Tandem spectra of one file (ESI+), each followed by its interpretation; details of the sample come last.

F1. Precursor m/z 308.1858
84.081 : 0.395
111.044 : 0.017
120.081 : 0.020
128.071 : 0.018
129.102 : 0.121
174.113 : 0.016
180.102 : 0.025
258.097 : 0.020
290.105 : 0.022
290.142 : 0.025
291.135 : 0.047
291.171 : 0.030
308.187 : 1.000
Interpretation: Ion formula probably C17H26NO4+. It comes off at 143 s.
Peak assignments: 308.187: C17H26NO4+ (precursor) | 180.102: C10H14NO2+ | 174.113: C8H16NO3+ | 128.071: C6H10NO2+ | 120.081: C8H10N+ | 111.044: C6H7O2+ | 84.081: C5H10N+

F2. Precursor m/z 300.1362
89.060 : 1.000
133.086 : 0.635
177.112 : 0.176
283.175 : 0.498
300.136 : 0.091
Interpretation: By mass alone: 133.086 C6H13O3+, 89.060 C4H9O2+. Often a marker: 133.086 (polyethylene glycol unit), 89.060 (polyethylene glycol unit); isomers are possible. No confident formula. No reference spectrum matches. It comes off at 148 s.

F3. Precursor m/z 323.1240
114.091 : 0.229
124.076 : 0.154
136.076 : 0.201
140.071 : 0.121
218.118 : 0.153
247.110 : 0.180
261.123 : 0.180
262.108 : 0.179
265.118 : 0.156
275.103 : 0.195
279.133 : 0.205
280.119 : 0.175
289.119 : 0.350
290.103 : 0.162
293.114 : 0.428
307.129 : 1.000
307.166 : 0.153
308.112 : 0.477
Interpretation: Composition C15H19N2O6+; not identified further. This scan alone may not settle the call. It comes off at 151 s.
Peak assignments: 293.114: C14H17N2O5+ | 280.119: C14H18NO5+ | 279.133: C14H19N2O4+ | 275.103: C14H15N2O4+ | 265.118: C13H17N2O4+ | 262.108: C14H16NO4+ | 261.123: C14H17N2O3+ | 218.118: C13H16NO2+ | 140.071: C7H10NO2+ | 136.076: C8H10NO+ | 124.076: C7H10NO+ | 114.091: C6H12NO+

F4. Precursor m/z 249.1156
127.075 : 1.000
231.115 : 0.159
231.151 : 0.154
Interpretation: By mass alone: 127.075 C7H11O2+. Candidate ion formulas, none certain: C11H21O4S+ (40% of fragment height). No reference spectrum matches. It comes off at 140 s.

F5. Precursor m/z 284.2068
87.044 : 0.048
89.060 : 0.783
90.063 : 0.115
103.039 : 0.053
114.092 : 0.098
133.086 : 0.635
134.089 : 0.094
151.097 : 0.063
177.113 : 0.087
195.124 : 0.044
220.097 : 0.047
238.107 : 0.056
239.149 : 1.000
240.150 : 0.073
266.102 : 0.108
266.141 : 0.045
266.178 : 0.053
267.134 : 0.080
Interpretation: [M+NH4]+ of C12H26O6; best candidate, uncertain: 3,6,9,12,15-Pentaoxaheptadecan-1-ol, CCOCCOCCOCCOCCOCCO. It comes off at 146 s.
Structure candidates for C12H26O6 [M+NH4]+, most likely first: 3,6,9,12,15-Pentaoxaheptadecan-1-ol, CCOCCOCCOCCOCCOCCO: 0.52 | not listed: 0.48
Peak assignments: 239.149: C10H23O6+ | 151.097: C6H15O4+ | 133.086: C6H13O3+ | 103.039: C4H7O3+ | 89.060: C4H9O2+ | 87.044: C4H7O2+

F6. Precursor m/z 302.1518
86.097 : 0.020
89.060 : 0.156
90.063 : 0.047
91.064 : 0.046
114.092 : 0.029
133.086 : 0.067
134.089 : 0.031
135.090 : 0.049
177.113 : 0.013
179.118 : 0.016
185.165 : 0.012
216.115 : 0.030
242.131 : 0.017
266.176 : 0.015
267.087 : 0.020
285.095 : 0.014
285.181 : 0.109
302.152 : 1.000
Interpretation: Losses from the precursor: C2H4O2 to 242.131. By mass alone: 133.086 C6H13O3+, 114.092 C6H12NO+, 89.060 C4H9O2+, 86.097 C5H12N+. Often a marker: 133.086 (polyethylene glycol unit), 89.060 (polyethylene glycol unit); isomers are possible. No confident formula. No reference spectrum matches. It comes off at 156 s.

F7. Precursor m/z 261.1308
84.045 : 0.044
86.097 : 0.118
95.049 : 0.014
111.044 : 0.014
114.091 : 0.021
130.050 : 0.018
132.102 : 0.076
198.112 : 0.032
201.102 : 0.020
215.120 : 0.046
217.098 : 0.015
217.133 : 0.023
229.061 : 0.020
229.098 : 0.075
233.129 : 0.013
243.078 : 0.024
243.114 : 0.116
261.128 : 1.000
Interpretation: Likely calcium adduct ion: CaC10H25N2OS+. It comes off at 146 s.

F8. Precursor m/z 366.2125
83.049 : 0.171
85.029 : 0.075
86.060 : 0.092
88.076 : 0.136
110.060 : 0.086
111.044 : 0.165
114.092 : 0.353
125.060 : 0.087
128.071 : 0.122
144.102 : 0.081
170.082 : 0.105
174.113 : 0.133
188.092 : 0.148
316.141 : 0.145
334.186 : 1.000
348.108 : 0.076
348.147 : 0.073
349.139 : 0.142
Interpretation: Ion C16H32NO8+, likely [M+H]+ of C16H31NO8; structure open. It comes off at 147 s.
Peak assignments: 334.186: C15H28NO7+ | 188.092: C8H14NO4+ | 174.113: C8H16NO3+ | 170.082: C8H12NO3+ | 144.102: C7H14NO2+ | 128.071: C6H10NO2+ | 125.060: C7H9O2+ | 114.092: C6H12NO+ | 111.044: C6H7O2+ | 110.060: C6H8NO+ | 88.076: C4H10NO+ | 86.060: C4H8NO+ | 85.029: C4H5O2+ | 83.049: C5H7O+

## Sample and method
Source given for the study: Ocean Environmental Samples
MS platform: Q Exactive
Method: Q Exactive
Data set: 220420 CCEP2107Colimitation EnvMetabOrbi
Tags: Ocean
Repository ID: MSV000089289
